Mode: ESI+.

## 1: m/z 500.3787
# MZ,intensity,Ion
59.0487,0.526,C3H7O+
94.9528,0.062,
99.0801,0.070,C6H11O+
115.0745,0.117,C6H11O2+
117.0906,1.000,C6H13O2+
135.1004,0.063,C6H15O3+
152.1169,0.063,
156.1006,0.082,C8H14NO2+
175.1329,0.275,C9H19O3+
199.1321,0.779,C11H19O3+
Annotation: Likely PPG (8), CC(O)COC(C)COC(C)COC(C)COC(C)COC(C)COC(C)COC(C)CO (C24H50O9, [M+NH4]+). (p = 0.76). Observed at 7.2 min.
Possible structures for C24H50O9 [M+NH4]+ (probability): PPG (8), CC(O)COC(C)COC(C)COC(C)COC(C)COC(C)COC(C)COC(C)CO (0.76); CC(O)COC(C)COC(C)COC(C)COCC(C)OCC(C)OCC(C)OCC(C)O (0.04); not listed (0.20)

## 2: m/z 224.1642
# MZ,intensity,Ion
164.1060,0.028,C10H14NO+
206.1530,0.356,C13H20NO+
224.1635,1.000,precursor
Annotation: Ion C13H22NO2+, likely [M+H]+ of C13H21NO2; structure open. (p = 0.87). Observed at 7.1 min.

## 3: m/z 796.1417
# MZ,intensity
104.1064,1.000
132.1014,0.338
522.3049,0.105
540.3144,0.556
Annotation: Low-mass fragments fit 132.1014 C6H14NO2+, 104.1064 C5H14NO+. Observed at 6.9 min.

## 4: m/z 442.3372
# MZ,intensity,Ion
57.0337,0.049,C3H5O+
59.0494,0.566,C3H7O+
117.0549,0.042,C5H9O3+
117.0904,1.000,C6H13O2+
175.1323,0.264,C9H19O3+
185.1174,0.083,
233.1751,0.061,
251.1875,0.058,
424.1771,0.082,
432.0009,0.068,
Annotation: Likely PPG (7), CC(O)COC(C)COC(C)COC(C)COC(C)COC(C)COC(C)CO (C21H44O8, [M+NH4]+). Class: Organooxygen compounds. (p = 0.82). Observed at 6.5 min.
Possible structures for C21H44O8 [M+NH4]+ (probability): PPG (7), CC(O)COC(C)COC(C)COC(C)COC(C)COC(C)COC(C)CO (0.82); CC(O)COCC(C)OCC(C)OCC(C)OCC(C)OCC(C)OCC(C)O (0.03); not listed (0.15)

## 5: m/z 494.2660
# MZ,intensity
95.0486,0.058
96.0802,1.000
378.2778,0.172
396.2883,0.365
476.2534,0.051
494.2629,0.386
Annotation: Mass differences fit H3PO4 to 396.2883. Ranked ion formulas (unconfirmed): C26H41NO6P+ (score 0.88, explains 88%). If right, neutral C26H40NO6P, [M+H]+. Assuming C26H41NO6P+: main product ions: 476.2534 C26H39NO5P+, 396.2883 C26H38NO2+, 96.0802 C6H10N+, 95.0486 C6H7O+. Observed at 6.8 min.

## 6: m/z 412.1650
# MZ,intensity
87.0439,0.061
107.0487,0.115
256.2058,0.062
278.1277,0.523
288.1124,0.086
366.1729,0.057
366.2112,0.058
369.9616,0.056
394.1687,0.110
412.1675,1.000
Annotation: Low-mass fragments fit 107.0487 C7H7O+, 87.0439 C4H7O2+. Observed at 6.9 min.

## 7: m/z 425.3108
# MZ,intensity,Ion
57.0337,0.056,C3H5O+
59.0494,0.954,C3H7O+
99.0800,0.065,C6H11O+
101.0954,0.063,C6H13O+
115.0749,0.077,C6H11O2+
117.0905,1.000,C6H13O2+
175.1323,0.174,C9H19O3+
Annotation: Likely PPG (7), CC(O)COC(C)COC(C)COC(C)COC(C)COC(C)COC(C)CO (C21H44O8, [M+H]+). Class: Organooxygen compounds. (p = 0.90). Observed at 6.5 min.
Possible structures for C21H44O8 [M+H]+ (probability): PPG (7), CC(O)COC(C)COC(C)COC(C)COC(C)COC(C)COC(C)CO (0.90); not listed (0.10)

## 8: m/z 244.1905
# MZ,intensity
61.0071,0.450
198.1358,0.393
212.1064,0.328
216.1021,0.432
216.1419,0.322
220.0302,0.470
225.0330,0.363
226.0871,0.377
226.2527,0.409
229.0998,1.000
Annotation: The ion is C13H26NO3+. A better scan would help confirm this. Observed at 6.4 min.

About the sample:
Source given for the study: environmental samples
Instrument: LTQ Orbitrap Elite
Study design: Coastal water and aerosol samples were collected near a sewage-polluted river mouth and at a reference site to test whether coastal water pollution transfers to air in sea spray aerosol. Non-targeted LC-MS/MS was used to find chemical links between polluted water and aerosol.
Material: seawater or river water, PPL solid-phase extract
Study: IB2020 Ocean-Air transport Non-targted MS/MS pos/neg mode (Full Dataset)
